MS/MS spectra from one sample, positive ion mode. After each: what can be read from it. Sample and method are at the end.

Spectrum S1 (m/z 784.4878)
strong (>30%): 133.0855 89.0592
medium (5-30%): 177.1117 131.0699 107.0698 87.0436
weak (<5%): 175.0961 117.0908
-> [M+NH4]+ of C34H70O18, probably HO-PEG17-OH, OCCOCCOCCOCCOCCOCCOCCOCCOCCOCCOCCOCCOCCOCCOCCOCCOCCO. Likely class: Organooxygen compounds. (p = 0.87). Retention time: 279 s.
Chance of each structure for C34H70O18 [M+NH4]+: HO-PEG17-OH, OCCOCCOCCOCCOCCOCCOCCOCCOCCOCCOCCOCCOCCOCCOCCOCCOCCO, p=87%; none of these, p=13%
Peak assignments: 87.0436 = C4H7O2+; 89.0592 = C4H9O2+ (piece *CCOCCO); 107.0698 = C4H11O3+ (piece *OCCOCCO); 131.0699 = C6H11O3+; 133.0855 = C6H13O3+ (piece *CCOCCOCCO); 177.1117 = C8H17O4+ (piece *CCOCCOCCOCCO)

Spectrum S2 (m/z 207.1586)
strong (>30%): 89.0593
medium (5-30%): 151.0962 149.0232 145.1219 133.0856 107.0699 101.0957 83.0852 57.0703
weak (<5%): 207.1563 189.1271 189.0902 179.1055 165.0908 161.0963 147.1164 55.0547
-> [M+H]+ of C10H22O4; best candidate, uncertain: Triethylene glycol monobutyl ether, CCCCOCCOCCOCCO. Likely class: Organooxygen compounds. (p = 0.64). Retention time: 287 s.
Chance of each structure for C10H22O4 [M+H]+: Triethylene glycol monobutyl ether, CCCCOCCOCCOCCO, p=64%; none of these, p=36%
Peak assignments: 57.0703 = C4H9+; 83.0852 = C6H11+; 89.0593 = C4H9O2+; 101.0957 = C6H13O+; 107.0699 = C4H11O3+; 133.0856 = C6H13O3+ (loss of C4H10O); 145.1219 = C8H17O2+ (loss of C2H6O2); 151.0962 = C6H15O4+ (loss of C4H8); 207.1563 = precursor

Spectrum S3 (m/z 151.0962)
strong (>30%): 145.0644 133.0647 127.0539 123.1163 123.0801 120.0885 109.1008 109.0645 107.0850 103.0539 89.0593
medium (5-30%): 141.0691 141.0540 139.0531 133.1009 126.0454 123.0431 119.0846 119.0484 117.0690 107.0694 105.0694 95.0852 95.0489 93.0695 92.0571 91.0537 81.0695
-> Ion formula C6H15O4+; adduct and structure open. May be an in-source fragment. Retention time: 288 s.

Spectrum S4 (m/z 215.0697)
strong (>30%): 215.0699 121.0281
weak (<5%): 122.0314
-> C13H11O3+; most likely C13H10O3 as [M+H]+. No structure assigned. (p = 0.89). Retention time: 289 s.
Chance of each structure for C13H10O3 [M+H]+: Phenyl salicylate, O=C(Oc1ccccc1)c1ccccc1O, p=22%; 4,4'-Dihydroxybenzophenone, O=C(c1ccc(O)cc1)c1ccc(O)cc1, p=4%; Diphenyl carbonate, O=C(Oc1ccccc1)Oc1ccccc1, p=3%; none of these, p=71%
Peak assignments: 121.0281 = C7H5O2+ (loss of C6H6O); 215.0699 = precursor

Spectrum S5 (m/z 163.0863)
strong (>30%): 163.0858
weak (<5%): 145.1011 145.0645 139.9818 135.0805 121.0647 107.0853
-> Ion formula C9H11N2O+; adduct and structure open. Retention time: 296 s.

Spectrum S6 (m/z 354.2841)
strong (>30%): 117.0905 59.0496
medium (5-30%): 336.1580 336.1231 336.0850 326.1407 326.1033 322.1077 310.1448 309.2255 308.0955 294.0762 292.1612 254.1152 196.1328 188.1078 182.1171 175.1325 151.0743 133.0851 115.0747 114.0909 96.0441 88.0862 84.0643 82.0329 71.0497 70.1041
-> C17H40NO6+; most likely C17H36O6 as [M+NH4]+. No structure assigned. This scan alone may not settle the call. (p = 0.88). Retention time: 296 s.
Chance of each structure for C17H36O6 [M+NH4]+: CCOCC(C)OCC(C)OCC(C)OCC(C)OCC(C)O, p=15%; CCOC(C)COC(C)COC(C)COC(C)COC(C)CO, p=11%; none of these, p=74%
Peak assignments: 59.0496 = C3H7O+; 71.0497 = C4H7O+; 115.0747 = C6H11O2+; 117.0905 = C6H13O2+; 133.0851 = C6H13O3+; 151.0743 = C9H11O2+; 175.1325 = C9H19O3+; 182.1171 = C10H16NO2+; 309.2255 = C15H33O6+ (loss of C2H7N)

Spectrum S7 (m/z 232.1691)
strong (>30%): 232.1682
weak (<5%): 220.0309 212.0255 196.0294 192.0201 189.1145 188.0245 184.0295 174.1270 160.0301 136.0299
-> Ion formula C15H22NO+; adduct and structure open. This scan alone may not settle the call. Retention time: 299 s.

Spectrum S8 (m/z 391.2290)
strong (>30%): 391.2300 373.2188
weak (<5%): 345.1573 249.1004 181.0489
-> Best ion formula, uncertain: C17H36NaO8+. (p = 0.52). Retention time: 302 s.
Peak assignments: 373.2188 = C17H34NaO7+ (loss of H2O); 391.2300 = precursor

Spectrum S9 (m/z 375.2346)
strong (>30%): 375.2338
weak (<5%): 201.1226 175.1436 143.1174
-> Ion formula C17H36NaO7+; adduct and structure open. This ion alone may not settle the call. Retention time: 303 s.

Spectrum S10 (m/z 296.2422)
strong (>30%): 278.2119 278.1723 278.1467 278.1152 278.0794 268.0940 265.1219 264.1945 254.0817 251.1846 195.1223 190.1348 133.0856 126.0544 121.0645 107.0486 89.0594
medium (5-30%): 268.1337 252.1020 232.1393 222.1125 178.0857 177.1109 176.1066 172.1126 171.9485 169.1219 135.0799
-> Ion formula C14H34NO5+; adduct and structure open. This scan alone may not settle the call. Retention time: 308 s.

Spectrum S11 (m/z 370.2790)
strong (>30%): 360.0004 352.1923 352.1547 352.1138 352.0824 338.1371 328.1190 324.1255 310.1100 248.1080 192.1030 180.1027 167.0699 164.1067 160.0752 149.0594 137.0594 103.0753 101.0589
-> Ion formula C17H40NO7+; adduct and structure open. This ion alone may not settle the call. Retention time: 311 s.

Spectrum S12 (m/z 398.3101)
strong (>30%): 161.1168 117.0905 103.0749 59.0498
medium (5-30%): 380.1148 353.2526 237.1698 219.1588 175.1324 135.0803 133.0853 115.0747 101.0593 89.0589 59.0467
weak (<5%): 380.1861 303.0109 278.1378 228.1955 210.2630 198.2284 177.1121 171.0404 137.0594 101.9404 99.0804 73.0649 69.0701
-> C19H44NO7+; most likely C19H40O7 as [M+NH4]+. No structure assigned. (p = 0.82). Retention time: 311 s.
Peak assignments: 59.0498 = C3H7O+; 89.0589 = C4H9O2+; 99.0804 = C6H11O+; 101.0593 = C5H9O2+; 103.0749 = C5H11O2+; 115.0747 = C6H11O2+; 117.0905 = C6H13O2+; 133.0853 = C6H13O3+; 135.0803 = C9H11O+; 137.0594 = C8H9O2+; 161.1168 = C8H17O3+; 175.1324 = C9H19O3+; 237.1698 = C11H25O5+; 353.2526 = C17H37O7+ (loss of C2H7N)

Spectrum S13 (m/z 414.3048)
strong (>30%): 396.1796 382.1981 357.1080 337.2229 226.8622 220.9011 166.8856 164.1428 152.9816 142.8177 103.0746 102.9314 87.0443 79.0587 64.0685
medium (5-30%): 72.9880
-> Ion formula C19H44NO8+; adduct and structure open. This scan alone may not settle the call. Retention time: 318 s.

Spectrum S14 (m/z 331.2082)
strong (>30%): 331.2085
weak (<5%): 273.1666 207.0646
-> Best ion formula, uncertain: C15H32NaO6+. May be an in-source fragment. Retention time: 327 s.

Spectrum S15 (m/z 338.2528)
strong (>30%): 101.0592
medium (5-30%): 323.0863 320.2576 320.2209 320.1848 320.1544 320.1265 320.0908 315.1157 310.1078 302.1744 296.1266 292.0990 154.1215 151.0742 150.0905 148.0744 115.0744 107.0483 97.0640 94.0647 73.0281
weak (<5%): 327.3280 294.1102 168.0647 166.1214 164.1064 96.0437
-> Best ion formula, uncertain: C16H36NO6+. This ion alone may not settle the call. (p = 0.86). Retention time: 339 s.
Peak assignments: 73.0281 = C3H5O2+; 94.0647 = C6H8N+; 96.0437 = C5H6NO+; 97.0640 = C6H9O+; 101.0592 = C5H9O2+; 107.0483 = C7H7O+; 115.0744 = C6H11O2+; 148.0744 = C9H10NO+; 150.0905 = C9H12NO+; 151.0742 = C9H11O2+; 154.1215 = C9H16NO+; 164.1064 = C10H14NO+

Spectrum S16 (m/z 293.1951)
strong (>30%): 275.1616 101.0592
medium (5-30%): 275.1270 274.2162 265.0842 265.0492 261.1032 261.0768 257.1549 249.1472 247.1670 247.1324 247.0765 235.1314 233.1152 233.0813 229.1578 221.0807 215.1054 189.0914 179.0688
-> Ion formula C14H29O6+; adduct and structure open. Retention time: 339 s.

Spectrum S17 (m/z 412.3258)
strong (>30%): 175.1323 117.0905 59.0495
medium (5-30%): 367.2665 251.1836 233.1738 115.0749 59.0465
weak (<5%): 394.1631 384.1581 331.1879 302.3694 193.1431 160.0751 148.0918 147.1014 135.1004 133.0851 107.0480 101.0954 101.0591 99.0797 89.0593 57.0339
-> C20H46NO7+; most likely C20H42O7 as [M+NH4]+. No structure assigned. Likely class: Organooxygen compounds. (p = 0.85). Retention time: 342 s.
Chance of each structure for C20H42O7 [M+NH4]+: CCOC(C)COC(C)COC(C)COC(C)COC(C)COC(C)CO, p=34%; CCOCC(C)OCC(C)OCC(C)OCC(C)OCC(C)OCC(C)O, p=25%; none of these, p=41%
Peak assignments: 59.0495 = C3H7O+; 99.0797 = C6H11O+; 115.0749 = C6H11O2+; 117.0905 = C6H13O2+; 135.1004 = C6H15O3+; 175.1323 = C9H19O3+; 193.1431 = C9H21O4+; 251.1836 = C12H27O5+

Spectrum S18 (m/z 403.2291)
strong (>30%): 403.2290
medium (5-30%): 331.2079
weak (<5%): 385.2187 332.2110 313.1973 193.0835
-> Best ion formula, uncertain: C18H36NaO8+. (p = 0.89). Retention time: 350 s.
Peak assignments: 313.1973 = C15H30NaO5+ (loss of C3H6O3); 331.2079 = C15H32NaO6+ (loss of C3H4O2); 385.2187 = C18H34NaO7+ (loss of H2O); 403.2290 = precursor

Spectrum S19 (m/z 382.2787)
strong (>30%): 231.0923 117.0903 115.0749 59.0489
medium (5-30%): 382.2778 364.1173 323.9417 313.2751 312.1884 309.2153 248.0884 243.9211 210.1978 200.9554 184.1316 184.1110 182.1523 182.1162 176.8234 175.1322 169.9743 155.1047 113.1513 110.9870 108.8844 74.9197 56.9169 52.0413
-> Best ion formula, uncertain: C18H40NO7+. Likely class: Organooxygen compounds. (p = 0.82). Retention time: 355 s.
Peak assignments: 59.0489 = C3H7O+; 115.0749 = C6H11O2+; 117.0903 = C6H13O2+; 175.1322 = C9H19O3+; 182.1162 = C10H16NO2+; 184.1110 = C13H14N+; 184.1316 = C10H18NO2+; 382.2778 = precursor

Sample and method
Source given for the study: environmental samples
Acquired on: LTQ Orbitrap Elite
Sample metadata: latitude and longitude as deposited: 32.54 N, 117.12 W; material: aerosol; setting: coastal air; site: Border Field; method: LC-MS/MS positive mode, LTQ Orbitrap Elite
Project: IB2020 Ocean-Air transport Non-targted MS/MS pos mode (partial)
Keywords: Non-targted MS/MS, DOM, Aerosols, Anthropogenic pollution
